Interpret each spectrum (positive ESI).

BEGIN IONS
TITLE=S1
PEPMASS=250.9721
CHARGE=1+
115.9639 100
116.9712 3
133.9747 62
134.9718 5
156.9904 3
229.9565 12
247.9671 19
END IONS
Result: Reads as inorganic or metal-containing ion. Retention time: 417 s.

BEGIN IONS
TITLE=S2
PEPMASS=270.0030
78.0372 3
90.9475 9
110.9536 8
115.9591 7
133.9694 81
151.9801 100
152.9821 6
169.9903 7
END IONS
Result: Reads as inorganic or metal-containing ion. Retention time: 410 s.

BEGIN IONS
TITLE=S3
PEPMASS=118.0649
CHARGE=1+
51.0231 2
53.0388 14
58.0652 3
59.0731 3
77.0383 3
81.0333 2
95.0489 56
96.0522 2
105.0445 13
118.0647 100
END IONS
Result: Tentative composition C8H8N+. Retention time: 413 s.

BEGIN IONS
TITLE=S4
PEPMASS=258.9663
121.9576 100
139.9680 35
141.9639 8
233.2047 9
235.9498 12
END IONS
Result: Reads as inorganic or metal-containing ion. Retention time: 414 s.

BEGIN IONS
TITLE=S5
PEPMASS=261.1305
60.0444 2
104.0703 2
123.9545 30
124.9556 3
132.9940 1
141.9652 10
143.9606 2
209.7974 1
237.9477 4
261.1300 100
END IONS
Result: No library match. No confident formula. Low-mass fragments fit 104.0703 C4H10NO2+, 60.0444 C2H6NO+. Retention time: 411 s.

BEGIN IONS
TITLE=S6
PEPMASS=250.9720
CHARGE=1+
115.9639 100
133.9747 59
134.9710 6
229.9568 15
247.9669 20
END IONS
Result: Reads as inorganic or metal-containing ion. Retention time: 406 s.

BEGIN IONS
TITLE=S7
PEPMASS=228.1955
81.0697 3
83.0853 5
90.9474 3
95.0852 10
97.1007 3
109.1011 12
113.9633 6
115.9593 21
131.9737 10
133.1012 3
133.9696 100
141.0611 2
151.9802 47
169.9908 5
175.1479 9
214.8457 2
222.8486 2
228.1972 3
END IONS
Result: Tentative composition C13H26NO2+. This spectrum alone may not be enough to confirm it. Some main peaks are unassigned, so the spectrum may be mixed. Retention time: 415 s.

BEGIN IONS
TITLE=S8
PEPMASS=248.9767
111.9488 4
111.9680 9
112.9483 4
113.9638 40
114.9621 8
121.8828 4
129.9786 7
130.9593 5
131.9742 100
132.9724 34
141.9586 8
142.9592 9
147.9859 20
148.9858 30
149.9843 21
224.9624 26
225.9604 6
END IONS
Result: Reads as inorganic or metal-containing ion. Retention time: 412 s.

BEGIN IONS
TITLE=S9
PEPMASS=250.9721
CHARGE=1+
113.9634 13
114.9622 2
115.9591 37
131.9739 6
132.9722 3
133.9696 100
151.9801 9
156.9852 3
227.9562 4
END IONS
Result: Reads as inorganic or metal-containing ion. Retention time: 412 s.

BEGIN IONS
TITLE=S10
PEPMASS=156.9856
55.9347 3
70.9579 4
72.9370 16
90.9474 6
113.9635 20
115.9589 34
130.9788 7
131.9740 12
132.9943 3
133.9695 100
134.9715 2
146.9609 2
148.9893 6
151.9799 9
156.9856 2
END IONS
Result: Reads as inorganic or metal-containing ion. Retention time: 407 s.

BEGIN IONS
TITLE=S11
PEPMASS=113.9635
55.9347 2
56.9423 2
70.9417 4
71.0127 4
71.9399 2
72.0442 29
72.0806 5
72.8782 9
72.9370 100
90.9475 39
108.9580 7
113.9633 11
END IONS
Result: Reads as inorganic or metal-containing ion. Retention time: 416 s.

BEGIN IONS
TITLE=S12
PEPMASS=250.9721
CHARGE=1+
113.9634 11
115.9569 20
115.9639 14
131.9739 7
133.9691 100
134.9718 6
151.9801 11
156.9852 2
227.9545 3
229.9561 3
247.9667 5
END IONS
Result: Reads as inorganic or metal-containing ion. Retention time: 408 s.

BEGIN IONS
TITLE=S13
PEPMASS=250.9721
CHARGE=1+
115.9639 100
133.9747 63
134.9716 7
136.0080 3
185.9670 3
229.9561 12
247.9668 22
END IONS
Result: Reads as inorganic or metal-containing ion. Retention time: 407 s.

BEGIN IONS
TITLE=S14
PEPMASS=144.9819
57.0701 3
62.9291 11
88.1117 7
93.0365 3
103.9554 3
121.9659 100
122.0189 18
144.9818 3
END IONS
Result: Reads as inorganic or metal-containing ion. Retention time: 415 s.

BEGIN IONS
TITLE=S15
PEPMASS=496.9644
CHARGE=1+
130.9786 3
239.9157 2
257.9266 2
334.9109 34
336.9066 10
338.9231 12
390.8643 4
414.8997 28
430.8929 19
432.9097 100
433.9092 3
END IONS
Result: Reads as inorganic or metal-containing ion. Retention time: 407 s.

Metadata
Species: Staphylococcus aureus
Instrument: Q Exactive Plus
Extract: trypsin digest in MeOH/H2O 1:1
Strain: SA113
Material: purified lipoprotein Lpl1 tryptic digest
Project: Staphylococcus aureus lipopeptides
Accession: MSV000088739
